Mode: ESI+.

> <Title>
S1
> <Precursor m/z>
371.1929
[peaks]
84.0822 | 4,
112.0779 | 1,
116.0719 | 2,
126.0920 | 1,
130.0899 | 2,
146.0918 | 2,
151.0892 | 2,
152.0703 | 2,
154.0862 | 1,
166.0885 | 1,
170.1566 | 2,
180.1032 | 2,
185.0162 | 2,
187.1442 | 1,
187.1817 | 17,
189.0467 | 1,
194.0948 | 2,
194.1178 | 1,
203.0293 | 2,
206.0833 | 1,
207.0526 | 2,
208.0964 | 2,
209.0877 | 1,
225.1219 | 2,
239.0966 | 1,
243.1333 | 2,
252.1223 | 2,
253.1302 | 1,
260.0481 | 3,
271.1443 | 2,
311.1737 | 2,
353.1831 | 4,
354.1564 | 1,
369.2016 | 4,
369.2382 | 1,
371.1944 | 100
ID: Tentative formulas, best first: C14H28N4NaO6+, score 0.10. Precursor loses H2O to 353.1831, C2H4O2 to 311.1737. Fragments with one fitting formula: 170.1566 C10H20NO+, 116.0719 C5H10NO2+, 84.0822 C5H10N+. Commonly read as 84.0822 (lysine or pipecolate immonium), though other structures fit. Elutes at 0.8 min.

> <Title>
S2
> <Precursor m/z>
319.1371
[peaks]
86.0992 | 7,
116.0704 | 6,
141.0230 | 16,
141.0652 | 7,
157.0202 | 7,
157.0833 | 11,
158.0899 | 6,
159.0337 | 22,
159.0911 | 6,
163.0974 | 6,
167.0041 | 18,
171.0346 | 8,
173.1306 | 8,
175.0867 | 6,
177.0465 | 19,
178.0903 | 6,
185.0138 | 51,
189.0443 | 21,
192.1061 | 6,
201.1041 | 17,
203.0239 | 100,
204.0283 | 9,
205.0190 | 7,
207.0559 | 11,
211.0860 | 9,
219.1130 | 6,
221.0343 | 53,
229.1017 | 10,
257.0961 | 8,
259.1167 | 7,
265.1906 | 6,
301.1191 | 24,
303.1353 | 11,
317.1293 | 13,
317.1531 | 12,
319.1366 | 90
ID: Precursor loses C6H10O5 to 157.0833. Fragments with one fitting formula: 116.0704 C5H10NO2+. Elutes at 0.8 min.

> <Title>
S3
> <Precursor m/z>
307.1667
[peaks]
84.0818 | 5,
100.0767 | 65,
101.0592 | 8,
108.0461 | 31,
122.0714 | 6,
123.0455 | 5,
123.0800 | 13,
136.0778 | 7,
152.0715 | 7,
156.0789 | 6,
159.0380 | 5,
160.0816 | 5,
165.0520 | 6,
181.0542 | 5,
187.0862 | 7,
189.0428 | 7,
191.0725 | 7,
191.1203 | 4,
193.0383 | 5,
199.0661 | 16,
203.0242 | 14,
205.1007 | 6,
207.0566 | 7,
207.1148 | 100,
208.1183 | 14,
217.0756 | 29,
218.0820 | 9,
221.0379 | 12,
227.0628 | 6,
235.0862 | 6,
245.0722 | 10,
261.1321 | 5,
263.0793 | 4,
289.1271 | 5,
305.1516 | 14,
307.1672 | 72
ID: Tentative formulas, best first: C16H23N2O4+, score 0.86. If right, neutral C16H22N2O4, [M+H]+. If C16H23N2O4+: fragments: 218.0820 C12H12NO3+, 207.1148 C11H15N2O2+, 191.1203 C11H15N2O+, 191.0725 C11H11O3+, 152.0715 C8H10NO2+, 136.0778 C8H10NO+, 123.0455 C7H7O2+, 108.0461 C6H6NO+, 100.0767 C5H10NO+, 84.0818 C5H10N+. Elutes at 0.9 min.

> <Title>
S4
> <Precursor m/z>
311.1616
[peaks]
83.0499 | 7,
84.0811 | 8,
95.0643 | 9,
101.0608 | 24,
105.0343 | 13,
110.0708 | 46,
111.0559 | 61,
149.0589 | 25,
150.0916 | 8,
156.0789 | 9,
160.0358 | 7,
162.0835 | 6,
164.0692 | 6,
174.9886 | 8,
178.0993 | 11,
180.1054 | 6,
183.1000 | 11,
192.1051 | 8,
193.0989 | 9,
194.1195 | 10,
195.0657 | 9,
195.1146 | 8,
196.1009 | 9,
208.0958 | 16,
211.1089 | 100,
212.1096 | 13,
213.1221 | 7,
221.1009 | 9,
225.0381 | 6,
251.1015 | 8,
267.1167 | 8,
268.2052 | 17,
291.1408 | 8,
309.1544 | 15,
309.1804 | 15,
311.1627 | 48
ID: Fragments with one fitting formula: 111.0559 C5H7N2O+, 84.0811 C5H10N+. Elutes at 1.0 min.

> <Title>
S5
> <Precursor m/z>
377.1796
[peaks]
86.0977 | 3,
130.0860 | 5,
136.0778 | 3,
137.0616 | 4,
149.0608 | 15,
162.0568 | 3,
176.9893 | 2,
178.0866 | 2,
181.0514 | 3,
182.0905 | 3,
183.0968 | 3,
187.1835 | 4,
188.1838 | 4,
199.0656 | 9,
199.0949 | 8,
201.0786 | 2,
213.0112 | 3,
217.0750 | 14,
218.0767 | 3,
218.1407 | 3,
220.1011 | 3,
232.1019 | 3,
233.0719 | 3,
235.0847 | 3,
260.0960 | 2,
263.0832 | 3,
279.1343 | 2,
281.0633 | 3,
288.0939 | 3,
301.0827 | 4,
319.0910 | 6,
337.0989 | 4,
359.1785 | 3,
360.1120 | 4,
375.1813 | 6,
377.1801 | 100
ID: Fragments with one fitting formula: 136.0778 C8H10NO+, 86.0977 C5H12N+. Commonly read as 136.0778 (tyrosine immonium), 86.0977 (leucine or isoleucine immonium), though other structures fit. Elutes at 1.0 min.

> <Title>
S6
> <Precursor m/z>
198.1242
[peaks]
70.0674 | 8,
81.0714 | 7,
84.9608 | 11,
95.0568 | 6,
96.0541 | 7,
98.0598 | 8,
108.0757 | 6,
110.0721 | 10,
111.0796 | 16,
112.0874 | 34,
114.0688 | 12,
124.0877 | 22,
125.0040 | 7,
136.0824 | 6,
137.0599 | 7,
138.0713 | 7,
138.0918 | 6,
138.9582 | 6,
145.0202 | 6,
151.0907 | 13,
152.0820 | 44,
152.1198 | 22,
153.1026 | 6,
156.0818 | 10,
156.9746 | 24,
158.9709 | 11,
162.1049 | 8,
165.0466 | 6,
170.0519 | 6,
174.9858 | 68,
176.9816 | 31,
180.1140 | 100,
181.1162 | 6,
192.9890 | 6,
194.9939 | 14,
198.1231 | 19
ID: Likely formula C9H15N3O2 ([M+H]+, ion C9H16N3O2+). Elutes at 1.0 min.
Peak formulas, by exact mass: 81.0714 C6H9+ (loss of C3H7N3O2); 98.0598 C5H8NO+ (loss of C4H8N2O); 110.0721 C5H8N3+ (loss of C4H8O2); 112.0874 C5H10N3+ (loss of C4H6O2); 124.0877 C6H10N3+ (loss of C3H6O2); 137.0599 C8H9O2+ (loss of CH7N3); 138.0918 C8H12NO+ (loss of CH4N2O); 152.0820 C7H10N3O+ (loss of C2H6O); 152.1198 C8H14N3+ (loss of CH2O2); 153.1026 C8H13N2O+ (loss of CH3NO); 162.1049 C9H12N3+ (loss of 2 H2O); 180.1140 C9H14N3O+ (loss of H2O); 198.1231 precursor

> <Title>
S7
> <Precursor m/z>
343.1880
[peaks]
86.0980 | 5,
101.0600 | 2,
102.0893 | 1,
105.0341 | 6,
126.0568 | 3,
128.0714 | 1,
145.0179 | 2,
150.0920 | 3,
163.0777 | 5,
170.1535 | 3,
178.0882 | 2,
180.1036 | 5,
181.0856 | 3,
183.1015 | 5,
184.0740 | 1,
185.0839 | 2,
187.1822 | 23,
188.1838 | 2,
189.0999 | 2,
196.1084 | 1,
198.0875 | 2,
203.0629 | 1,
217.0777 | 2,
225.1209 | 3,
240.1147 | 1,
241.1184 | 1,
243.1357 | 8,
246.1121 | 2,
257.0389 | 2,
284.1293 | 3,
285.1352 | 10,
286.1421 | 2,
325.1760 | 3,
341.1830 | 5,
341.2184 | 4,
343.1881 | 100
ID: Tentative formulas, best first: C16H27N2O6+, score 0.76. If right, neutral C16H26N2O6, [M+H]+. If C16H27N2O6+: peaks explained: 325.1760 C16H25N2O5+, 285.1352 C14H21O6+, 243.1357 C11H19N2O4+, 241.1184 C11H17N2O4+, 187.1822 C10H23N2O+, 180.1036 C10H14NO2+, 178.0882 C10H12NO2+, 163.0777 C10H11O2+, 150.0920 C9H12NO+, 128.0714 C6H10NO2+, 126.0568 C6H8NO2+, 105.0341 C7H5O+, 101.0600 C5H9O2+, 86.0980 C5H12N+. Precursor loses H2O to 325.1760. Elutes at 1.1 min.

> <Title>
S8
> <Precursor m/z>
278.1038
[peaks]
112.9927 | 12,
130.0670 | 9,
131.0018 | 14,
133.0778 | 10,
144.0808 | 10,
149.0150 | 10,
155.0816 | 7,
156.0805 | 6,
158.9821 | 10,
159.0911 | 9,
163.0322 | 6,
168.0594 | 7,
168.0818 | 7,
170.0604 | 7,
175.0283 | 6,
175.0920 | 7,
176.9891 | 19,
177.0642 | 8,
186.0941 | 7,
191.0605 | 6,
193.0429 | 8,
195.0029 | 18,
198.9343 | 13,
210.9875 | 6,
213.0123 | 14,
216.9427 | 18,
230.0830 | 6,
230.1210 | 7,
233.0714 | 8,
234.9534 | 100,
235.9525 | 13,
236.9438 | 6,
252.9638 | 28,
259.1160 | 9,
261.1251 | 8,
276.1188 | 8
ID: Fragments with one fitting formula: 130.0670 C9H8N+. Elutes at 1.1 min.

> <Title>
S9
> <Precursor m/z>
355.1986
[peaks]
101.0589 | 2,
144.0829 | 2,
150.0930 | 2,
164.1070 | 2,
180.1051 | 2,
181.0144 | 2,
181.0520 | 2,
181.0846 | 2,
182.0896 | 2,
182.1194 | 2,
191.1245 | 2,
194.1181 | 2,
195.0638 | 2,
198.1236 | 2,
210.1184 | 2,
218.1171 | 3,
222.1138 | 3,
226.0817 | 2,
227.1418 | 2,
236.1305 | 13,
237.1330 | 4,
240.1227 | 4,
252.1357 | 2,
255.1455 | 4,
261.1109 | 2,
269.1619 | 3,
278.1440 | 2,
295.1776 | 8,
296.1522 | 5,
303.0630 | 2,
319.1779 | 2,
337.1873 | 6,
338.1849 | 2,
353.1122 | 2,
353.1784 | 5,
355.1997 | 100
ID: Tentative formulas, best first: C16H27N4O5+, score 0.18. Precursor loses H2O to 337.1873, 2 H2O to 319.1779, C2H4O2 to 295.1776. Fragments with one fitting formula: 144.0829 C10H10N+. Elutes at 1.2 min.

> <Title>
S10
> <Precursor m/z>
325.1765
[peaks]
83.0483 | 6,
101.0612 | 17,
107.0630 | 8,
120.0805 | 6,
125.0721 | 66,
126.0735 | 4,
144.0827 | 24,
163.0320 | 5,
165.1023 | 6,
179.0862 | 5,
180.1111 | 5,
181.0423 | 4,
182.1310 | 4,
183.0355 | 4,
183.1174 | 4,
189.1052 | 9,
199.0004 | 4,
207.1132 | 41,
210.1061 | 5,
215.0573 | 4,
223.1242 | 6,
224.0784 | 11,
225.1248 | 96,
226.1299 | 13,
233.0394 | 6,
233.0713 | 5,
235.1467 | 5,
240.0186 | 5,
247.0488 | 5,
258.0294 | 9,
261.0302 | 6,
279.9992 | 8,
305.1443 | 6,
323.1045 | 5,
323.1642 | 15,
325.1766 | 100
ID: Fragments with one fitting formula: 144.0827 C10H10N+, 101.0612 C5H9O2+. Elutes at 1.2 min.

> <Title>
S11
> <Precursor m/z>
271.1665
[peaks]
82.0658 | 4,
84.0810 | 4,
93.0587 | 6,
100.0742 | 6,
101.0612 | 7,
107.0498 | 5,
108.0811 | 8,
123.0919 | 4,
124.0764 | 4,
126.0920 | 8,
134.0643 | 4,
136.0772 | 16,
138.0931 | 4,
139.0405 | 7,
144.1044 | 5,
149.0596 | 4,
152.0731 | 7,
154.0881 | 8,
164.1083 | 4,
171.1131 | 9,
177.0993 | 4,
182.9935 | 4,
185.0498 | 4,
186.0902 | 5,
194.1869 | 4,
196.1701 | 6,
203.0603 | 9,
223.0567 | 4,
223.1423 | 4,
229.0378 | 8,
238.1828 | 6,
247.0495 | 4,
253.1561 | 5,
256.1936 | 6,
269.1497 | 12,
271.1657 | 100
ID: Precursor loses H2O to 253.1561. Fragments with one fitting formula: 154.0881 C8H12NO2+, 152.0731 C8H10NO2+, 138.0931 C8H12NO+, 108.0811 C7H10N+, 101.0612 C5H9O2+, 84.0810 C5H10N+, 82.0658 C5H8N+. Commonly read as 84.0810 (lysine or pipecolate immonium), though other structures fit. Elutes at 1.2 min.

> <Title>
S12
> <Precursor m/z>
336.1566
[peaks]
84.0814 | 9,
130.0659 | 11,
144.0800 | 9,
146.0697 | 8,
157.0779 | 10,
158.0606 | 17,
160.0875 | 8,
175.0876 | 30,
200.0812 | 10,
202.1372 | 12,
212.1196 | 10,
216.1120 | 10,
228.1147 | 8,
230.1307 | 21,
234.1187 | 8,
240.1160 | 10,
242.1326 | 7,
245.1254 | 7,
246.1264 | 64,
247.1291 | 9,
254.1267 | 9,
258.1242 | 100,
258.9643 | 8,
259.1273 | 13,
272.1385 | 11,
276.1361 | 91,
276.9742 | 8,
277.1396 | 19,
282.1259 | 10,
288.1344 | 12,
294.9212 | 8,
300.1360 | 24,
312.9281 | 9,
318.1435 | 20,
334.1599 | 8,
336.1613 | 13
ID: Likely formula C16H21N3O5 ([M+H]+, ion C16H22N3O5+). Elutes at 1.3 min.
Peak formulas, by exact mass: 84.0814 C5H10N+; 130.0659 C9H8N+; 157.0779 C10H9N2+ (loss of C6H13NO5); 158.0606 C10H8NO+ (loss of C6H14N2O4); 160.0875 C9H10N3+ (loss of C7H12O5); 175.0876 C10H11N2O+ (loss of C6H11NO4); 200.0812 C8H12N2O4+•; 202.1372 C14H18O+•; 212.1196 C13H14N3+ (loss of C3H8O5); 228.1147 C13H14N3O+ (loss of C3H8O4); 230.1307 C13H16N3O+ (loss of C3H6O4); 240.1160 C14H14N3O+ (loss of C2H8O4); 242.1326 C14H16N3O+ (loss of C2H6O4); 246.1264 C13H16N3O2+ (loss of C3H6O3); 258.1242 C14H16N3O2+ (loss of C2H6O3); 272.1385 C12H20N2O5+•; 276.1361 C14H18N3O3+ (loss of C2H4O2); 282.1259 C16H16N3O2+ (loss of 3 H2O); 288.1344 C15H18N3O3+ (loss of CH4O2); 300.1360 C16H18N3O3+ (loss of 2 H2O); 336.1613 precursor

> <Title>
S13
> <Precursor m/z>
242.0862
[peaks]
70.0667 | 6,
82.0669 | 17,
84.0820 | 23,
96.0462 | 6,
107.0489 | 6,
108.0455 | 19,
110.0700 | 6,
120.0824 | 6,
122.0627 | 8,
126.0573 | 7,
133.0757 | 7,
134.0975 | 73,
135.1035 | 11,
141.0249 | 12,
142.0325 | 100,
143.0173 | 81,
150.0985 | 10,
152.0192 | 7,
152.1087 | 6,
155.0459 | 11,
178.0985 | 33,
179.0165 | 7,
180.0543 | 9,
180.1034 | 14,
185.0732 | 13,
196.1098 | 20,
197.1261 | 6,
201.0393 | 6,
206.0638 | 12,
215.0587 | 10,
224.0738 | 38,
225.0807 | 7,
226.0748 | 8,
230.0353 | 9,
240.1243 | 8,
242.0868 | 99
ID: Tentative formulas, best first: C11H16NO3S+, score 0.85. If right, neutral C11H15NO3S, [M+H]+. If C11H16NO3S+: main product ions: 206.0638 C11H12NOS+, 180.1034 C10H14NO2+, 179.0165 C9H7O2S+, 152.1087 C9H14NO+, 143.0173 C6H7O2S+, 142.0325 C6H8NOS+, 134.0975 C9H12N+, 120.0824 C8H10N+, 108.0455 C6H6NO+, 107.0489 C7H7O+, 96.0462 C5H6NO+, 84.0820 C5H10N+, 82.0669 C5H8N+, 70.0667 C4H8N+. Elutes at 1.4 min.

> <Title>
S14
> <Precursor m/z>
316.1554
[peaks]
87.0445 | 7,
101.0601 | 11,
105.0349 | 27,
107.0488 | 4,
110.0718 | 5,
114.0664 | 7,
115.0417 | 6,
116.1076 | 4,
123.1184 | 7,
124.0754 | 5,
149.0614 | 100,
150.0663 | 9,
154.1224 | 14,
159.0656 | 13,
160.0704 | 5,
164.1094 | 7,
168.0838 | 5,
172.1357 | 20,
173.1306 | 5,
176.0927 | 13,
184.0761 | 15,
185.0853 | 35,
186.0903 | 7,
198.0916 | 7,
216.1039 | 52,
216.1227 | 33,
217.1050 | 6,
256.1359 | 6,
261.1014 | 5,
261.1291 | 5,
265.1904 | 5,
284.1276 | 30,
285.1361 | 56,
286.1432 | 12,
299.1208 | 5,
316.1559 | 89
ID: Tentative formulas, best first: C18H22NO4+, score 0.46. Fragments with one fitting formula: 172.1357 C9H18NO2+, 164.1094 C10H14NO+, 123.1184 C9H15+, 114.0664 C4H8N3O+, 87.0445 C4H7O2+. Elutes at 1.4 min.

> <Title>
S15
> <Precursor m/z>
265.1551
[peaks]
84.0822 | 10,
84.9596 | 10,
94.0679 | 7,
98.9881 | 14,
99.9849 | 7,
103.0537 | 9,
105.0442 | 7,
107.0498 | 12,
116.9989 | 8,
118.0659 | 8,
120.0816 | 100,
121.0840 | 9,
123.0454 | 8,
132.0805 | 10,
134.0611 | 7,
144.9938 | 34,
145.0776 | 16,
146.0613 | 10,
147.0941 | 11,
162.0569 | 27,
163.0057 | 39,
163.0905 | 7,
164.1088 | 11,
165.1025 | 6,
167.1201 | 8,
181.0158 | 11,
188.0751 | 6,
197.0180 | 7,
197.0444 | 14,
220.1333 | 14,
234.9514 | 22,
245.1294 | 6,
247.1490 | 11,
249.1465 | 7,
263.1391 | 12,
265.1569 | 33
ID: Ion formula C14H21N2O3+; adduct and structure open. A better scan would help confirm this. Elutes at 1.5 min.

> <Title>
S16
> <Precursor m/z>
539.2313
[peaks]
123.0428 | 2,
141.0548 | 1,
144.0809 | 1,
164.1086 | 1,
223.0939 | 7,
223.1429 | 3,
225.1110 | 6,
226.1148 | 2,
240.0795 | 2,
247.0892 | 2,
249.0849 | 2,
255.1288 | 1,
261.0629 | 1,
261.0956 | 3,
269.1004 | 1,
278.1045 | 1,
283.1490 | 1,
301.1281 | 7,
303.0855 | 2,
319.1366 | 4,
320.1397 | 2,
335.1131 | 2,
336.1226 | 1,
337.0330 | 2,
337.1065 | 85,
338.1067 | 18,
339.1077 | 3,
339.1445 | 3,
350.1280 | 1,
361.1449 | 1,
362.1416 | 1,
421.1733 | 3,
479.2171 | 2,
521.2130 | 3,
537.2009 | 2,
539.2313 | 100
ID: Best ion formula, uncertain: C28H36NaO9+. Elutes at 1.5 min.
Peak formulas, by exact mass: 225.1110 C10H18NaO4+; 301.1281 C12H22NaO7+; 337.1065 C18H18NaO5+; 539.2313 precursor

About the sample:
Organism: Homo sapiens
Mass spectrometer: impact
Material: Stool
Method: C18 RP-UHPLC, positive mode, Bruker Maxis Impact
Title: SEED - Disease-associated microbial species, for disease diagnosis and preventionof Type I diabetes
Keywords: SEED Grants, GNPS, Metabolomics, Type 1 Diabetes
